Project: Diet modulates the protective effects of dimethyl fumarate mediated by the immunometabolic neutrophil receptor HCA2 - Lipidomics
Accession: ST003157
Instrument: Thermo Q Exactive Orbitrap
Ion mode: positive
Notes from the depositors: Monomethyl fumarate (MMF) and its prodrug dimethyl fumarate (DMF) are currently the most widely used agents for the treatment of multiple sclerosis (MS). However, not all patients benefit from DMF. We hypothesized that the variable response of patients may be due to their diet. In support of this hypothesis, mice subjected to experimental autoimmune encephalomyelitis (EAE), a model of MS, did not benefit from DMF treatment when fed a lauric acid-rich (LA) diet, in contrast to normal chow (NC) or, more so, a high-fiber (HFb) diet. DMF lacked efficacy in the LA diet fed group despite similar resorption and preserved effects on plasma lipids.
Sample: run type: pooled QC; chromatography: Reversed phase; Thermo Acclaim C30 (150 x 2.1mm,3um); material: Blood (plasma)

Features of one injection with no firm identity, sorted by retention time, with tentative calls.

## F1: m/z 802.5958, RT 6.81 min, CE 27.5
86.0969, 4;
89.0604, 3;
91.9502, 7;
104.1073, 3;
184.0741, 100 C5H15NO4P+
Result: Likely the lipid PC 36:2;O (C44H84NO9P, [M+H]+). This scan alone may not settle the call. Confidence 0.86. The spectrum may be mixed.

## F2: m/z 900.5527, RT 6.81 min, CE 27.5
71.0701, 13;
76.9512, 13;
86.0970, 29 C5H12N+;
87.0445, 20 C4H7O2+;
89.0599, 100;
91.9504, 67;
133.0863, 56;
146.9824, 63 C2H5NaO4P+;
148.8790, 18;
250.2728, 15;
309.2795, 94;
310.2829, 31;
717.4860, 84
Result: Likely the lipid PC 44:12 (C52H80NO8P, [M+Na]+). This ion alone may not settle the call. Confidence 0.81. The spectrum may be mixed.

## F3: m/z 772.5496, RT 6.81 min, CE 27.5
86.0968, 4 C5H12N+;
89.0602, 3;
91.9513, 13;
184.0740, 100 C5H15NO4P+;
246.1340, 3;
555.4951, 2
Result: A weak lead: PC 34:3;O, C42H78NO9P, [M+H]+. This scan alone may not settle the call. Confidence 0.66.

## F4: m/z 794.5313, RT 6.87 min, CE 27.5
65.8970, 14;
86.0970, 38 C5H12N+;
91.9529, 44;
141.9828, 13;
146.9826, 40 C2H5NaO4P+;
176.8938, 17;
184.0743, 77;
355.2878, 31;
377.2659, 35 C21H38NaO4+;
570.4948, 15;
593.4545, 22;
611.4681, 100;
735.4584, 65 C39H69NaO9P+ loss of C3H9N
Result: C42H78NNaO9P+; most likely C42H78NO9P as [M+Na]+. No structure assigned. Confidence 0.71.

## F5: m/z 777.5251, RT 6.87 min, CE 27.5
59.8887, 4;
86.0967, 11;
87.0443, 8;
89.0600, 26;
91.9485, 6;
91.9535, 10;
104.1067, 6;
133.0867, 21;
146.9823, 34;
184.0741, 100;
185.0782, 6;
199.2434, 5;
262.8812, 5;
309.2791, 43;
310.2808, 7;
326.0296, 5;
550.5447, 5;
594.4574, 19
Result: Ion formula probably C44H75NO8P+. The selected precursor is its M+1 isotope peak. Confidence 0.53. The spectrum may be mixed.

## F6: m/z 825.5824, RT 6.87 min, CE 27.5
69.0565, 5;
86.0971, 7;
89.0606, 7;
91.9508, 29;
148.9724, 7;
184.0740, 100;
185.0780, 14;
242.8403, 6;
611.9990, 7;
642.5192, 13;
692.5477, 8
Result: Small ions: 89.0606 C4H9O2+, 86.0971 C5H12N+.

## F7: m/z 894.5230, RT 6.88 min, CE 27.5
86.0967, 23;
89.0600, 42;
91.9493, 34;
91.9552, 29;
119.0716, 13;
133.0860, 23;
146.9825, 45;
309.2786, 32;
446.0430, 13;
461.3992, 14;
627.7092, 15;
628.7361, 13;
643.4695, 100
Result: Small ions: 89.0600 C4H9O2+, 86.0967 C5H12N+. Often a marker: 89.0600 (polyethylene glycol unit), 86.0967 (leucine or isoleucine immonium); isomers are possible.

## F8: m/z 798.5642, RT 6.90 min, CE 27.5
86.0970, 7 C5H12N+;
91.9506, 9;
91.9557, 2;
104.1081, 3;
184.0739, 100 C5H15NO4P+;
615.5002, 3
Result: Likely the lipid PC 36:4;O (C44H80NO9P, [M+H]+). Confidence 0.86.

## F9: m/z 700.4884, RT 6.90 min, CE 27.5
59.9779, 4;
86.0967, 31 C5H12N+;
91.9479, 7;
91.9532, 15;
95.0861, 6 C7H11+;
146.9823, 100 C2H5NaO4P+;
190.9292, 5;
308.9388, 5;
413.2076, 9 C19H35NaO6P+;
495.4397, 25;
512.7317, 5;
515.4655, 8 C31H63O5+;
516.4679, 9;
517.4219, 21;
517.4821, 8 C31H65O5+;
641.4221, 14 C33H63NaO8P+ loss of C3H9N
Result: Likely the lipid PC 28:0 (C36H72NO8P, [M+Na]+). Confidence 0.89.

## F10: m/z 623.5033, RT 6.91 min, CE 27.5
50.0144, 21;
57.0112, 21;
67.0547, 67 C5H7+;
69.0375, 23;
73.0467, 23;
79.0547, 28 C6H7+;
81.0700, 89 C6H9+;
91.0547, 49 C7H7+;
91.9493, 100;
91.9557, 45;
93.0701, 25 C7H9+;
95.0860, 73 C7H11+;
107.0864, 36 C8H11+;
109.1017, 33 C8H13+;
119.0854, 34 C9H11+;
151.9247, 25;
166.9548, 24;
168.1403, 22;
203.1801, 34 C15H23+;
216.8747, 25;
254.2297, 25;
337.2751, 44 C21H37O3+
Result: The ion is C41H67O4+. Class: Glycerolipids. This scan alone may not settle the call. Confidence 0.95.

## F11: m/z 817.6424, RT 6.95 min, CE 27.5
62.0349, 3;
86.0968, 6 C5H12N+;
89.0599, 4;
91.9498, 15;
107.0380, 4;
184.0738, 100 C5H15NO4P+;
216.2332, 4;
263.0327, 4;
492.9399, 5
Result: Ion formula probably C45H90N2O8P+.

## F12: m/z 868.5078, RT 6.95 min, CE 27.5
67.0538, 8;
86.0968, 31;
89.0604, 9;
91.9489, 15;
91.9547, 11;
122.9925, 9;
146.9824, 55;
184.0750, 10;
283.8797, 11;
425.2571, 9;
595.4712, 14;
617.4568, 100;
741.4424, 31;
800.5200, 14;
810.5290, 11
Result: Small ions: 89.0604 C4H9O2+, 86.0968 C5H12N+.

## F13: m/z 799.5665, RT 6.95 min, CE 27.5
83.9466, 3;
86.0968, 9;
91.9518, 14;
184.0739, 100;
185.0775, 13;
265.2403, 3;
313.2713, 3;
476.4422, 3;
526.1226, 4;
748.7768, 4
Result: Likely the lipid PC 36:4;O (C44H80NO9P, [M+H]+). The selected precursor is its M+1 isotope peak. Confidence 0.80.

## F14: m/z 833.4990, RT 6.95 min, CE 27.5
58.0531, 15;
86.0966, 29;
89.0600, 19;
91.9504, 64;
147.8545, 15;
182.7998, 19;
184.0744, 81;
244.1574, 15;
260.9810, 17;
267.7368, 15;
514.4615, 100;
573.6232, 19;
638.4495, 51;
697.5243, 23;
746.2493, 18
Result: Small ions: 89.0600 C4H9O2+, 86.0966 C5H12N+. Often a marker: 89.0600 (polyethylene glycol unit); isomers are possible.

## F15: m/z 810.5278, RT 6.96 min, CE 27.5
75.0904, 6;
86.0970, 7 C5H12N+;
89.0603, 8;
91.9524, 31;
96.9765, 7;
116.0398, 6;
140.0336, 6 C6H6NO3+;
184.0742, 75 C5H15NO4P+;
332.2661, 8;
458.9619, 8;
695.7366, 10;
696.5499, 7;
810.5308, 100 C44H77NO10P+ (precursor)
Result: Ion formula probably C44H77NO10P+. Confidence 0.58.
Possible structures (probability): CCCCCC=CCC1C=CC(=O)C1=CC1OC1CCCC(=O)OC(COC(=O)CCCCCCCCCCCCCCC)COP(=O)(O)OCC[N+](C)(C)C as [M]+ 7% | CCC=CCC=CC=CC(O)CCCCCCCC(=O)OC(COC(=O)CCCCCCCCc1oc(CCC)c(C)c1C)COP(=O)(O)OCC[N+](C)(C)C as [M]+ 6% | CCCCCC=CCC1C(=CC2OC2CCCC(=O)OC(COC(=O)CCCCCCCCCCCCCCC)COP(=O)([O-])OCC[N+](C)(C)C)C(=O)CC1O as [M+H-H2O]+ 6% | CCCCCCCCCCCCCCCC(=O)OCC(COP(=O)([O-])OCC[N+](C)(C)C)OC(=O)CCCC=CCC1C=CC(=O)C1=CC1OC1CCCCC as [M+H]+ 4% | CCCCCC=CC=CC(=O)CCCCCCCC(=O)OCC(COP(=O)(O)OCC[N+](C)(C)C)OC(=O)CCCCCCCCc1oc(CCC)c(C)c1C as [M]+ 4% | none of these 73%
